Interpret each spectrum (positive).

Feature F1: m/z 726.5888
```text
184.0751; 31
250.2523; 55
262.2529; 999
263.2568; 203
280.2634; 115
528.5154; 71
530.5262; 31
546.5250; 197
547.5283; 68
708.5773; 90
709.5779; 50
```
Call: A weak lead: HexCer 36:2;O2, C42H79NO8, [M+H]+. Retention time: 10.8 min.
Peak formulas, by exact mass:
250.2523: C17H32N+
262.2529: C18H32N+
280.2634: C18H34NO+
528.5154: C36H66NO+
546.5250: C36H68NO2+
708.5773: C42H78NO7+ (H2O lost)

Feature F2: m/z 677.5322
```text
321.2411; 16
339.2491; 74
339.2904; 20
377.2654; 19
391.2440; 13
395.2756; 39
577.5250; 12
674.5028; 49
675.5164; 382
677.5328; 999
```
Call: Likely inorganic or metal-containing ion. Retention time: 10.7 min.

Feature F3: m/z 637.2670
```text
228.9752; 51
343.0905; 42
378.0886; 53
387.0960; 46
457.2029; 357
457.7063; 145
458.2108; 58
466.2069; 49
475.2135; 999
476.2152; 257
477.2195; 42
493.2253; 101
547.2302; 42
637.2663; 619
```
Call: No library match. No formula scored well. Mass differences fit C6H10O5 to 475.2135, C6H12O6 to 457.2029. Retention time: 7.0 min.

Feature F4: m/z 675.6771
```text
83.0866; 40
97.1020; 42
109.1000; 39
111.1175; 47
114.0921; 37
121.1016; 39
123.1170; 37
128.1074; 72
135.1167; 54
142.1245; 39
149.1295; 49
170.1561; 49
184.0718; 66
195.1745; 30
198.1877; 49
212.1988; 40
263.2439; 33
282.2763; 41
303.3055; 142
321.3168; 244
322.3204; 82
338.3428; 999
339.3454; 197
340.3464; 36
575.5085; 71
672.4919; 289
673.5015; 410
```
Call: Ion formula probably C44H87N2O2+. Retention time: 9.8 min.
Peak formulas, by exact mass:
83.0866: C6H11+
97.1020: C7H13+
111.1175: C8H15+
128.1074: C7H14NO+
135.1167: C10H15+
149.1295: C6H17N2O2+
303.3055: C22H39+
338.3428: C22H44NO+

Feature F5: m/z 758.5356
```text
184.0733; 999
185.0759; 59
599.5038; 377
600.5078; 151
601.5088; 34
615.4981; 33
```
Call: Ion formula probably C41H77NO9P+. Retention time: 9.6 min.
Peak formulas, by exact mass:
184.0733: C5H15NO4P+
599.5038: C39H67O4+

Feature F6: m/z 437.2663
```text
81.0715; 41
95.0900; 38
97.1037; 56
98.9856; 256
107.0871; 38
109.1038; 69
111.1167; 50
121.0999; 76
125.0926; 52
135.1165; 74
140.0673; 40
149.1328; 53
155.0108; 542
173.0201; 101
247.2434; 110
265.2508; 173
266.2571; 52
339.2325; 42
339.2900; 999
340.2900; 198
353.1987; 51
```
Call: C21H42O7P+; most likely C21H41O7P as [M+H]+. No structure assigned. This scan alone may not settle the call. Retention time: 7.6 min.
Peak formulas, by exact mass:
111.1167: C8H15+
135.1165: C10H15+
149.1328: C11H17+
155.0108: C3H8O5P+
339.2900: C21H39O3+ (H3PO4 lost)
Possible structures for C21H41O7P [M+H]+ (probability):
CCCCCCC=CCCCCCCCC(=O)OCC(O)COP(=O)(O)OCC (in silico), p=0.17
none of these, p=0.83

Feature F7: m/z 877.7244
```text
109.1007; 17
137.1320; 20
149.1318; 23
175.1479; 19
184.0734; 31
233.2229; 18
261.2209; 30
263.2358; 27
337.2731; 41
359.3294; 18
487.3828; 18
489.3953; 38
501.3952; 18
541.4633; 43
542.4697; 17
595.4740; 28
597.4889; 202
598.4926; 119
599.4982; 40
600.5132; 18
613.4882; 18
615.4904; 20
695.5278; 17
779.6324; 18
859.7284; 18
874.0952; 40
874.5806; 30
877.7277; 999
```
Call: Ion formula probably C55H98NaO6+. Retention time: 10.9 min.
Peak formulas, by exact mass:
109.1007: C8H13+
137.1320: C10H17+
149.1318: C11H17+
175.1479: C13H19+
184.0734: C9H12O4+•
261.2209: C18H29O+
263.2358: C16H32NaO+
337.2731: C21H37O3+
359.3294: C23H44NaO+
489.3953: C31H53O4+
501.3952: C32H53O4+
541.4633: C36H61O3+
595.4740: C39H63O4+
597.4889: C39H65O4+
598.4926: C37H67NaO4+•
877.7277: precursor

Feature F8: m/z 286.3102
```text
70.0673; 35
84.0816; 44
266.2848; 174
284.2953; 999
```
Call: Ion formula probably C18H40NO+. Retention time: 9.8 min.

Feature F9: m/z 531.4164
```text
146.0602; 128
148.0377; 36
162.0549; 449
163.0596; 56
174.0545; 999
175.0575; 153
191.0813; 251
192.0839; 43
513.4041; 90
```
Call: C32H55N2O4+; most likely C32H54N2O4 as [M+H]+. No structure assigned. Retention time: 9.5 min.
Peak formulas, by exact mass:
146.0602: C9H8NO+
162.0549: C9H8NO2+
174.0545: C10H8NO2+
191.0813: C10H11N2O2+
513.4041: C32H53N2O3+ (H2O lost)
Possible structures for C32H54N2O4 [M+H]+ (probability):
CCCCCCCCCCCCCCCCCCCCCC(=O)NCCC1(O)C(=O)Nc2ccc(O)cc21 (in silico), p=0.14
none of these, p=0.86

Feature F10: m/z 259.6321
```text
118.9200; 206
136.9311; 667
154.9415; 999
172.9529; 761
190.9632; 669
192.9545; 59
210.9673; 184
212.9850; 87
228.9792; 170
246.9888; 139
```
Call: Likely inorganic or metal-containing ion. Retention time: 7.2 min.

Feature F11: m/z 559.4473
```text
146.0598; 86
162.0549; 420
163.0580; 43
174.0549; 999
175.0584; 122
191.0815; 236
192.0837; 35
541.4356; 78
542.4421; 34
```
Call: C34H59N2O4+; most likely C34H58N2O4 as [M+H]+. No structure assigned. Retention time: 10.0 min.
Peak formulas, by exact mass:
146.0598: C9H8NO+
162.0549: C9H8NO2+
174.0549: C10H8NO2+
191.0815: C10H11N2O2+
541.4356: C34H57N2O3+ (H2O lost)
Possible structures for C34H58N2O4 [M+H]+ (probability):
CCCCCCCCCCCCCCCCCCCCCCCC(=O)NCCC1(O)C(=O)Nc2ccc(O)cc21 (in silico), p=0.17
none of these, p=0.83

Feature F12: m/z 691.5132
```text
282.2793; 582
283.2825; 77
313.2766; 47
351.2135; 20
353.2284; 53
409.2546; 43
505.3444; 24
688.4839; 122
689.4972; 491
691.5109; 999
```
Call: Ion formula probably C39H72NaO8+. This scan alone may not settle the call. Retention time: 9.6 min.

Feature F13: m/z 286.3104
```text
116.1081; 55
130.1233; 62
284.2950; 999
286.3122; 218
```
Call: Ion formula C18H40NO+; adduct and structure open. Retention time: 8.8 min.

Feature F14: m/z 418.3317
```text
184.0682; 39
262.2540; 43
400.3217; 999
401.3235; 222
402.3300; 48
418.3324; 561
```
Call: C26H44NO3+; most likely C26H43NO3 as [M+H]+. No structure assigned. Retention time: 9.4 min.
Peak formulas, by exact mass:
262.2540: C18H32N+
400.3217: C26H42NO2+ (H2O lost)
418.3324: precursor

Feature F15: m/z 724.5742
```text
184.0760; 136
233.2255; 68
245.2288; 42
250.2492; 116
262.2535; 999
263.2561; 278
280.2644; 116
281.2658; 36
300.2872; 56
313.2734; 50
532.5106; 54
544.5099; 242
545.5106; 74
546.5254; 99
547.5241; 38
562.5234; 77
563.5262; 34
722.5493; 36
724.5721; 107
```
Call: A weak lead: HexCer 36:3;O2, C42H77NO8, [M+H]+. Retention time: 10.6 min.
Peak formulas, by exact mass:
184.0760: C12H10NO+
262.2535: C18H32N+
280.2644: C18H34NO+
313.2734: C19H37O3+
532.5106: C35H66NO2+
544.5099: C36H66NO2+
546.5254: C36H68NO2+
724.5721: precursor

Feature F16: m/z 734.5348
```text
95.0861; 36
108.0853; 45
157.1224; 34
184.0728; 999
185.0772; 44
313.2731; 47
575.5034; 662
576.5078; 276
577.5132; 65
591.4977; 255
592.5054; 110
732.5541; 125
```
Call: A weak lead: PS O-33:1, C39H76NO9P, [M+H]+. Retention time: 9.9 min.
Peak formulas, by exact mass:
184.0728: C5H15NO4P+
313.2731: C19H37O3+
575.5034: C37H67O4+
591.4977: C37H67O5+
592.5054: C33H71NO5P+

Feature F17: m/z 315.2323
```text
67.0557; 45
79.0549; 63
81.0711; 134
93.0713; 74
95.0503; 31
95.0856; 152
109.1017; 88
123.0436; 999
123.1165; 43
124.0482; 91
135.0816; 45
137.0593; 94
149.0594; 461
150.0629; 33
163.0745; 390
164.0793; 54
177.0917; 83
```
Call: Tentatively 5-(8,11,14-pentadecatrienyl)resorcinol, C=CCC=CCC=CCCCCCCCc1cc(O)cc(O)c1 or a related isomer (C21H30O2, [M+H]+). Retention time: 7.9 min.
Peak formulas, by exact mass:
79.0549: C6H7+
95.0856: C7H11+
109.1017: C8H13+
123.0436: C7H7O2+
123.1165: C9H15+
137.0593: C8H9O2+
149.0594: C9H9O2+
177.0917: C11H13O2+
Possible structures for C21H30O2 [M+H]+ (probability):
5-(8,11,14-pentadecatrienyl)resorcinol, C=CCC=CCC=CCCCCCCCc1cc(O)cc(O)c1, p=0.57
none of these, p=0.43

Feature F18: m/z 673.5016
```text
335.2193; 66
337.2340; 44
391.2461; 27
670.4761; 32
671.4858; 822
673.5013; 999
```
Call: Ion formula probably C39H70NaO7+. This scan alone may not settle the call. Retention time: 10.0 min.

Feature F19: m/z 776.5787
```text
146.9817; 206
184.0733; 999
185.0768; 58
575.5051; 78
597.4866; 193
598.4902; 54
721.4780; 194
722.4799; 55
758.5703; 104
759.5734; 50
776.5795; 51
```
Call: Ion formula probably C42H83NO9P+. Retention time: 10.1 min.
Peak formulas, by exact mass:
184.0733: C5H15NO4P+
575.5051: C37H67O4+
758.5703: C42H81NO8P+ (H2O lost)
776.5795: precursor

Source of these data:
Source given for the study: food metagenome
Instrument: maXis
Preparation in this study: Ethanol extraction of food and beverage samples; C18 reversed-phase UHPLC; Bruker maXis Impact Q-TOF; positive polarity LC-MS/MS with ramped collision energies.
Extract: ethanol
Method: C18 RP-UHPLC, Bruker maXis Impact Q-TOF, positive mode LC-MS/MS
Material: food and beverage
Dataset: Global Foodomics dataset 3500
Tags: food
Repository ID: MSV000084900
